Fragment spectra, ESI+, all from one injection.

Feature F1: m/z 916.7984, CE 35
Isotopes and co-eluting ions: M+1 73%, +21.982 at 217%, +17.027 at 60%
617.516 = 100% (C39H69O5+)
603.536 = 86% (C39H71O4+)
601.521 = 51% (C39H69O4+)
615.500 = 25% (C39H67O5+)
121.101 = 20%
277.217 = 19% (C18H29O2+)
95.086 = 18% (C7H11+)
599.506 = 18% (C39H67O4+)
339.290 = 17% (C21H39O3+)
135.117 = 14%
279.233 = 13% (C18H31O2+)
109.101 = 13% (C8H13+)
881.760 = 13% (C57H101O6+ loss of H2O + NH3)
116.107 = 12%
619.532 = 10% (C39H71O5+)
605.547 = 9%
265.254 = 9% (C18H33O+)
107.086 = 9% (C8H11+)
93.070 = 9% (C7H9+)
115.123 = 9%
243.212 = 8% (C18H27+)
261.223 = 7% (C18H29O+)
852.823 = 7%
554.217 = 7%
748.417 = 6%
460.327 = 6% (C24H46NO7+)
97.101 = 6% (C7H13+)
286.348 = 6%
149.133 = 5% (C11H17+)
144.848 = 5%
147.117 = 5% (C11H15+)
105.012 = 4%
Identity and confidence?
Best ion formula, uncertain: C57H106NO7+. tR 689 s.

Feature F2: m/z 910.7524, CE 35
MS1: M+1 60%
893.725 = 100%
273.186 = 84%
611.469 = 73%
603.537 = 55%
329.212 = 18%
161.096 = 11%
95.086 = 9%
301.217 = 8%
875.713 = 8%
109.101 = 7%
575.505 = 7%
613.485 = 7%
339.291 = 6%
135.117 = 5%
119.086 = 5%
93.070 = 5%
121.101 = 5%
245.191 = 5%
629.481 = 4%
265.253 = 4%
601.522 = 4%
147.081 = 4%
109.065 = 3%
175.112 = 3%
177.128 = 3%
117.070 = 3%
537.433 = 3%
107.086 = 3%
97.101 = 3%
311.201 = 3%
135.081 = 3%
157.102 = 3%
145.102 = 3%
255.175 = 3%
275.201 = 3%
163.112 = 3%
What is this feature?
Best ion formula, uncertain: C55H101NNaO7+. Another ion of the same compound would help confirm this. tR 690 s.

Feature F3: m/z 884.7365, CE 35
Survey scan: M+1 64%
867.709 = 100% (C55H95O7+ loss of NH3)
273.186 = 100% (C18H25O2+)
577.520 = 53% (C37H69O4+)
611.469 = 39% (C39H63O5+)
585.453 = 31% (C37H61O5+)
329.212 = 16% (C21H29O3+)
95.086 = 9% (C7H11+)
161.096 = 8% (C11H13O+)
849.697 = 7% (C55H93O6+ loss of H2O + NH3)
109.101 = 7% (C8H13+)
175.112 = 5% (C12H15O+)
119.086 = 5% (C9H11+)
245.191 = 5% (C17H25O+)
147.081 = 5% (C10H11O+)
301.217 = 4% (C20H29O2+)
157.102 = 4% (C12H13+)
121.101 = 4%
265.253 = 4%
135.081 = 4%
255.175 = 4%
97.101 = 4%
107.086 = 4%
93.070 = 4%
109.065 = 3%
145.102 = 3%
549.489 = 3%
313.274 = 3%
135.117 = 3%
91.054 = 3%
311.201 = 3%
143.086 = 3%
339.290 = 3%
105.070 = 3%
587.468 = 2%
217.159 = 2%
163.112 = 2%
Identity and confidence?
Best ion formula, uncertain: C55H98NO7+. tR 690 s.

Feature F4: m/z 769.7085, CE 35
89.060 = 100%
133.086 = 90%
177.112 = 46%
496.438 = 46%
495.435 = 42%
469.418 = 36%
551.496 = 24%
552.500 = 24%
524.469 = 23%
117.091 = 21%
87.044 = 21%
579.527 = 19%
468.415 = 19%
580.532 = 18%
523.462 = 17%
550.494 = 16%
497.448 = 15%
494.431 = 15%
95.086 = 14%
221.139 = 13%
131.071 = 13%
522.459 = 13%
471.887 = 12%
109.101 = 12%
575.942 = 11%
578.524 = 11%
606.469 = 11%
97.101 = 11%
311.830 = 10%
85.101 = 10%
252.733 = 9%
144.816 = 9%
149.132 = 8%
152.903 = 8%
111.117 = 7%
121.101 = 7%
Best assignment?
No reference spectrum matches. No formula scored well. Fragments with one fitting formula: 149.132 C11H17+, 133.086 C6H13O3+, 131.071 C6H11O3+, 117.091 C6H13O2+, 111.117 C8H15+, 109.101 C8H13+, 97.101 C7H13+, 95.086 C7H11+, 89.060 C4H9O2+, 87.044 C4H7O2+, 85.101 C6H13+. The spectrum may be mixed. tR 691 s.

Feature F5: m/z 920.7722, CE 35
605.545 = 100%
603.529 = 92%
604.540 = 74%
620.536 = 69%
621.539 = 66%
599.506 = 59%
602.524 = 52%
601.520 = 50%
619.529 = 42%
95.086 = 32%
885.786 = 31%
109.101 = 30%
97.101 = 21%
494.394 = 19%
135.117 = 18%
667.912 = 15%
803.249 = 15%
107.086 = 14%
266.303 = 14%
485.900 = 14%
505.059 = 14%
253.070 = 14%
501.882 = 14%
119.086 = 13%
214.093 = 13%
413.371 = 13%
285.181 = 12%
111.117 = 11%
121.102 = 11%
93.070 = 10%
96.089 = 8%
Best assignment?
Best ion formula, uncertain: C59H102NO6+. The spectrum may be mixed. tR 691 s.

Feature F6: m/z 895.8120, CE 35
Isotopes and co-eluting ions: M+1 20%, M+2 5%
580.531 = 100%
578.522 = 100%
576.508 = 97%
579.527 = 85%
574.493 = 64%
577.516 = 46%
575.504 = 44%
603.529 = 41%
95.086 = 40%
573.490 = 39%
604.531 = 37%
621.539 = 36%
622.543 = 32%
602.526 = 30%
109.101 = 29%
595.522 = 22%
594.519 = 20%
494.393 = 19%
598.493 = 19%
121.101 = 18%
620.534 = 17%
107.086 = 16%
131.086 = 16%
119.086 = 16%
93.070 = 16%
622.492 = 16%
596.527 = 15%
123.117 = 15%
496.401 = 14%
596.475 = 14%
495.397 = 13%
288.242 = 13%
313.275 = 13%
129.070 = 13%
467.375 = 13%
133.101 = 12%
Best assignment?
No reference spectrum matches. No formula scored well. Fragments with one fitting formula: 133.101 C10H13+, 131.086 C10H11+, 129.070 C10H9+, 123.117 C9H15+, 119.086 C9H11+, 109.101 C8H13+, 107.086 C8H11+, 95.086 C7H11+, 93.070 C7H9+. tR 691 s.

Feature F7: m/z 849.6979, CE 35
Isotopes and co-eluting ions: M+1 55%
849.696 = 100% (C53H94NaO6+ (precursor))
595.471 = 3%
569.456 = 2%
547.475 = 2% (C35H63O4+)
573.490 = 2% (C37H65O4+)
95.086 = 1% (C7H11+)
567.438 = 1% (C35H60NaO4+)
109.101 = 1% (C8H13+)
545.459 = 1% (C35H61O4+)
623.504 = 1%
804.337 = 1%
320.816 = 1%
263.239 = 1%
549.477 = 1%
389.355 = 1%
331.651 = 1%
What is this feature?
Best ion formula, uncertain: C53H94NaO6+. tR 692 s.

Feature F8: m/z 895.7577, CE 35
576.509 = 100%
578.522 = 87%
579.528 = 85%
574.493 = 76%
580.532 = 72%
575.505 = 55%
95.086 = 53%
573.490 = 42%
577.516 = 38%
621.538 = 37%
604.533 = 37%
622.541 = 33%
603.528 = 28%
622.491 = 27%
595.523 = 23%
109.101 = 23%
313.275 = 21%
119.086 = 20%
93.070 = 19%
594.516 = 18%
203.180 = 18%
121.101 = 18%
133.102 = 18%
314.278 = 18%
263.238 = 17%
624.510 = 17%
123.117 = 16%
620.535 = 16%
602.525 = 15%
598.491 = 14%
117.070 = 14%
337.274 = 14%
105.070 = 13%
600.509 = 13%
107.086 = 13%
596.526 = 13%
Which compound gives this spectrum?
The ion is C57H100NO6+. Class: Glycerolipids. The selected precursor is its M+1 isotope peak. Estimated probability 0.98. The spectrum may be mixed. tR 693 s.

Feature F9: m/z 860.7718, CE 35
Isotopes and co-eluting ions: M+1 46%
133.086 = 100%
549.489 = 99% (C35H65O4+)
587.468 = 79%
561.452 = 57% (C35H61O5+)
843.641 = 56%
277.217 = 45% (C18H29O2+)
177.113 = 44%
589.484 = 43% (C37H65O5+)
615.504 = 31%
427.848 = 22%
701.157 = 21%
278.774 = 20%
355.154 = 20%
297.316 = 19% (C20H41O+)
373.771 = 19%
155.829 = 16%
153.932 = 16%
119.017 = 16%
97.101 = 15% (C7H13+)
161.048 = 15% (C9H7NO2+•)
109.101 = 13% (C8H13+)
107.086 = 12% (C8H11+)
93.070 = 10% (C7H9+)
95.086 = 9% (C7H11+)
Annotation?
Best ion formula, uncertain: C54H102NO6+. tR 693 s.

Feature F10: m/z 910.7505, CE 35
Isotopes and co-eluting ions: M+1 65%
893.725 = 100% (C55H98NaO7+ loss of NH3)
273.186 = 71% (C18H25O2+)
611.469 = 51%
603.536 = 48% (C39H71O4+)
301.217 = 14% (C20H29O2+)
575.506 = 14% (C37H67O4+)
329.212 = 11% (C21H29O3+)
95.086 = 9% (C7H11+)
161.097 = 9% (C11H13O+)
637.483 = 9% (C39H66NaO5+)
613.485 = 8% (C39H65O5+)
121.101 = 8%
609.455 = 7%
339.291 = 7%
93.070 = 7% (C7H9+)
109.101 = 7% (C8H13+)
696.390 = 5%
245.191 = 5% (C17H25O+)
883.677 = 4%
349.851 = 4%
435.218 = 4%
437.761 = 4%
456.501 = 4%
453.652 = 4%
177.128 = 4%
107.086 = 4%
145.901 = 3%
95.049 = 3%
147.081 = 3%
97.101 = 3%
130.864 = 3%
138.040 = 3%
126.132 = 3%
136.111 = 3%
109.018 = 2%
99.002 = 2%
What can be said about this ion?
Best ion formula, uncertain: C55H101NNaO7+. Another ion of the same compound would help confirm this. Estimated probability 0.68. tR 693 s.

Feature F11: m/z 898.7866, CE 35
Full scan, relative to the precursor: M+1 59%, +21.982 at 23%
642.518 = 100%
589.520 = 85% (C38H69O4+)
321.241 = 82% (C20H33O3+)
881.727 = 74%
616.500 = 73%
615.496 = 64% (C39H67O5+)
599.467 = 59% (C38H63O5+)
275.201 = 49% (C18H27O2+)
99.864 = 47%
641.512 = 42% (C41H69O5+)
99.861 = 37%
613.485 = 35% (C39H65O5+)
95.086 = 34% (C7H11+)
707.516 = 26%
546.023 = 26%
746.258 = 25%
750.467 = 24%
192.110 = 21%
109.101 = 19% (C8H13+)
121.101 = 18%
139.092 = 18%
93.070 = 17% (C7H9+)
125.874 = 16%
107.086 = 15% (C8H11+)
Which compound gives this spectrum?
Best ion formula, uncertain: C57H104NO6+. Estimated probability 0.77. tR 693 s.

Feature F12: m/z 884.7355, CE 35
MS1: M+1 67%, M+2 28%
868.713 = 100% (C55H96O7+•)
273.185 = 73% (C18H25O2+)
578.524 = 36%
274.189 = 32%
612.473 = 22% (C39H64O5+•)
586.455 = 21%
577.520 = 19% (C37H69O4+)
95.086 = 15% (C7H11+)
601.519 = 15% (C39H69O4+)
585.452 = 12% (C37H61O5+)
521.457 = 11% (C33H61O4+)
611.467 = 11% (C39H63O5+)
161.096 = 10% (C11H13O+)
330.214 = 9%
121.101 = 8%
281.030 = 8%
239.237 = 8% (C16H31O+)
175.112 = 7% (C12H15O+)
539.594 = 7%
278.835 = 7%
275.201 = 7% (C18H27O2+)
575.509 = 7%
294.911 = 7%
575.843 = 7%
196.048 = 6%
109.101 = 6% (C8H13+)
123.128 = 6%
166.922 = 6%
133.826 = 5%
111.092 = 5%
117.070 = 5% (C9H9+)
91.054 = 5% (C7H7+)
110.926 = 4%
Best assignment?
Best ion formula, uncertain: C55H98NO7+. tR 694 s.

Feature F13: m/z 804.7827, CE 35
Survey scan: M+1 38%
522.526 = 100% (C34H68NO2+)
540.537 = 35% (C34H70NO3+)
266.285 = 25% (C18H36N+)
284.295 = 25% (C18H38NO+)
786.771 = 22% (C52H100NO3+ loss of H2O)
504.515 = 15% (C34H66NO+)
256.264 = 13% (C16H34NO+)
548.542 = 7% (C36H70NO2+)
133.086 = 7%
804.783 = 7% (C52H102NO4+ (precursor))
89.060 = 7%
302.305 = 6% (C18H40NO2+)
566.553 = 5% (C36H72NO3+)
522.572 = 3%
95.085 = 2%
241.216 = 2%
280.264 = 2%
614.412 = 2%
291.880 = 2%
503.605 = 2%
428.263 = 2%
What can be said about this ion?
C52H102NO4+; most likely C52H101NO4 as [M+H]+. No structure assigned. Class: Sphingolipids. Estimated probability 0.71. tR 694 s.

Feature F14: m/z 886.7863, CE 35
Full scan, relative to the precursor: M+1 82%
587.468 = 100% (C37H63O5+)
575.504 = 74% (C37H67O4+)
869.716 = 61%
277.217 = 43% (C18H29O2+)
274.189 = 37%
273.186 = 37% (C18H25O2+)
613.483 = 34%
589.485 = 25% (C37H65O5+)
179.144 = 25% (C12H19O+)
868.807 = 24%
578.520 = 24%
753.687 = 20%
245.826 = 19%
592.989 = 18%
95.085 = 17% (C7H11+)
517.659 = 17%
312.294 = 17%
150.108 = 16%
361.372 = 15%
218.044 = 15%
121.101 = 14%
133.086 = 12%
120.020 = 11% (C7H4O2+•)
What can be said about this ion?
Best ion formula, uncertain: C56H104NO6+. tR 694 s.

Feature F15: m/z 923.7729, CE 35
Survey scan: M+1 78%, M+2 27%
642.517 = 100% (C39H71NaO5+•)
577.521 = 70% (C37H69O4+)
321.241 = 68% (C18H34NaO3+)
467.375 = 42% (C28H51O5+)
133.086 = 41%
640.503 = 39% (C39H69NaO5+•)
493.390 = 37% (C30H53O5+)
748.646 = 37%
604.540 = 36%
607.561 = 34%
605.546 = 32% (C37H74NaO4+)
319.225 = 29% (C18H32NaO3+)
606.555 = 27%
95.086 = 26% (C7H11+)
97.076 = 25%
641.511 = 23% (C39H70NaO5+)
509.385 = 22% (C30H53O6+)
109.101 = 22% (C8H13+)
322.242 = 19%
335.219 = 17% (C18H32NaO4+)
121.101 = 16%
193.787 = 16%
171.806 = 15%
165.163 = 15% (C12H21+)
181.104 = 15%
197.118 = 15% (C11H17O3+)
189.141 = 15%
156.055 = 13% (C9H9NaO+•)
123.117 = 13% (C9H15+)
97.101 = 12% (C7H13+)
108.905 = 10%
Best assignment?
Best ion formula, uncertain: C57H104NaO7+. tR 695 s.

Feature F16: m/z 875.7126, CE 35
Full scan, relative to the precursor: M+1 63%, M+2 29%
596.476 = 100% (C37H65NaO4+•)
574.494 = 84%
95.085 = 72% (C7H11+)
622.491 = 61%
577.521 = 59% (C37H69O4+)
600.508 = 53%
595.471 = 49%
133.086 = 44%
598.492 = 40% (C37H67NaO4+•)
573.487 = 39%
594.460 = 36% (C37H63NaO4+•)
621.488 = 33%
109.101 = 29% (C8H13+)
121.101 = 26%
265.255 = 24%
869.386 = 24%
151.078 = 22%
119.086 = 21% (C9H11+)
93.070 = 21% (C7H9+)
308.830 = 19%
563.543 = 19%
480.198 = 19%
135.117 = 19%
332.158 = 18%
487.241 = 18%
97.101 = 18% (C7H13+)
297.710 = 17%
105.070 = 16% (C8H9+)
107.086 = 15% (C8H11+)
123.873 = 15%
111.142 = 15%
126.941 = 14%
138.177 = 13%
109.106 = 13%
117.997 = 12%
96.089 = 12%
Which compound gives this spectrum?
Best ion formula, uncertain: C55H96NaO6+. tR 697 s.

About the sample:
Source: Homo sapiens
Mass spectrometer: Obitrap ID-X Tribrid
Study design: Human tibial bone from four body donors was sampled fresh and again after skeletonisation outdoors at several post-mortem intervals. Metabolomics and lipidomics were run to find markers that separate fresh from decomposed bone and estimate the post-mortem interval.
Run details: time: 2-10 days (fresh, pre-placement); clinical group: deceased body donor; decomposition stage: Fresh; method: reversed-phase C18, positive ESI, lipidomics; material: tibial bone
Dataset: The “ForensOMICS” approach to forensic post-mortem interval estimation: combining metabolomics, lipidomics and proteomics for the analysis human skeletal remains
